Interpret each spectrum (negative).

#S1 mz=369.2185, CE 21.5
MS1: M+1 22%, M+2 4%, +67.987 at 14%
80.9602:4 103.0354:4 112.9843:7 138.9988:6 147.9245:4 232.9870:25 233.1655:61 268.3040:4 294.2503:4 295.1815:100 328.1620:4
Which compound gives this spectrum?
Ranked ion formulas (unconfirmed): C22H29N2O3- (45% of fragment height). The first would be C22H30N2O3 as [M-H]-. If C22H29N2O3-: assigned ions: 295.1815 C19H23N2O-, 233.1655 C14H21N2O-. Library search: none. tR 34.0 min.

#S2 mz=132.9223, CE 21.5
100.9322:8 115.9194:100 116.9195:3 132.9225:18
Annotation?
Likely inorganic or metal-containing ion. A better scan would help confirm this. tR 34.0 min.

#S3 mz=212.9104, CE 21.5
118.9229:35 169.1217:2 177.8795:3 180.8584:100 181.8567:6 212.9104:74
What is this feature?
Likely inorganic or metal-containing ion. The spectrum may be mixed. tR 34.1 min.

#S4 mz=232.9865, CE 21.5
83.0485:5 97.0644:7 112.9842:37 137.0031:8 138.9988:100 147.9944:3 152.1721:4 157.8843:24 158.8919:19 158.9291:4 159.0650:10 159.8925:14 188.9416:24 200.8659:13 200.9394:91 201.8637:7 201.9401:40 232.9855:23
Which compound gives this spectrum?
Likely inorganic or metal-containing ion. The spectrum may be mixed. tR 34.1 min.

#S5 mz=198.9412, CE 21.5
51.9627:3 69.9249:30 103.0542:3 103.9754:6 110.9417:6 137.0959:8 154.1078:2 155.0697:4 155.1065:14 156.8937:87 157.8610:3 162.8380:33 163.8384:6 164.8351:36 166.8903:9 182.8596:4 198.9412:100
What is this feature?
Likely inorganic or metal-containing ion. The spectrum may be mixed. tR 34.1 min.

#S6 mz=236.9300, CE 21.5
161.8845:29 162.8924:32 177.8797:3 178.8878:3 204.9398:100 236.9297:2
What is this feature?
Likely inorganic or metal-containing ion. tR 34.1 min.

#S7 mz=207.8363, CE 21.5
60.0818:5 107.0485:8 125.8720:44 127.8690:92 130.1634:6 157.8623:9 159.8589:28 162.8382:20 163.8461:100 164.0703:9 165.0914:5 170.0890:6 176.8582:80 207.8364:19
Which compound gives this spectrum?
Likely inorganic or metal-containing ion. The spectrum may be mixed. tR 34.1 min.

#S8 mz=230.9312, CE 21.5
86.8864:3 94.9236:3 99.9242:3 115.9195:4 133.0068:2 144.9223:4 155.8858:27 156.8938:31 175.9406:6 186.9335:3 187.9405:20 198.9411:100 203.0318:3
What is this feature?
Likely inorganic or metal-containing ion. tR 34.1 min.

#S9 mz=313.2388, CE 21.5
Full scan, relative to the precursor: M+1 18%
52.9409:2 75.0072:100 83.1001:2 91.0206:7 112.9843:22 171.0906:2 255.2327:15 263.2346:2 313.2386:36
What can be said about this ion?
Ion C18H33O4-, likely [M-H]- of C18H34O4; structure open. Much of the strong signal is not assigned to this ion. tR 34.1 min.

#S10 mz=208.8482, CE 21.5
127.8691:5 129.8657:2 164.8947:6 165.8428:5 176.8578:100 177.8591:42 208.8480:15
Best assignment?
Likely inorganic or metal-containing ion. tR 34.1 min.

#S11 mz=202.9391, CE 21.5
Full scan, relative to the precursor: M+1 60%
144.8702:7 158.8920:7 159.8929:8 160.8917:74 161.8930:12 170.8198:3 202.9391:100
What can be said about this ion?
Likely inorganic or metal-containing ion. tR 34.1 min.

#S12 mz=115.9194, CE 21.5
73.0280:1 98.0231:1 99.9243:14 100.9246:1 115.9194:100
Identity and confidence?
Likely inorganic or metal-containing ion. tR 34.1 min.

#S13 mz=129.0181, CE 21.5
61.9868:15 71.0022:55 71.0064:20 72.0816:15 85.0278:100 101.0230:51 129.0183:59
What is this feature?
Likely inorganic or metal-containing ion. A better scan would help confirm this. The spectrum may be mixed. tR 34.1 min.

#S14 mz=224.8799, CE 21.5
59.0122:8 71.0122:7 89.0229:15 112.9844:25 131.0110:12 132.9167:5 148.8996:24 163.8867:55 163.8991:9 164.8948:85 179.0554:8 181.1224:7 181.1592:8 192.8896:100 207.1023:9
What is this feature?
Likely inorganic or metal-containing ion. The spectrum may be mixed. tR 34.1 min.

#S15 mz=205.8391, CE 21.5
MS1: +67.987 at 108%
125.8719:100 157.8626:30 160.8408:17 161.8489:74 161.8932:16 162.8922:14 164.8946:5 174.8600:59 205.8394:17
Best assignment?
Likely inorganic or metal-containing ion. tR 34.1 min.

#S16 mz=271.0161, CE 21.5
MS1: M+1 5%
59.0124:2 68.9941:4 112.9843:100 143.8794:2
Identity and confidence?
Likely inorganic or metal-containing ion. tR 34.2 min.

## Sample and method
Species: Solanum lycopersicum
Acquired on: Thermo Q Exactive Plus Orbitrap
Method: C30 reversed phase, negative mode
Material: roots
Extract: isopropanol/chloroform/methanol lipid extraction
Treatment: hypoxia (48 h waterlogging)
Strain: Moneymaker
Sample: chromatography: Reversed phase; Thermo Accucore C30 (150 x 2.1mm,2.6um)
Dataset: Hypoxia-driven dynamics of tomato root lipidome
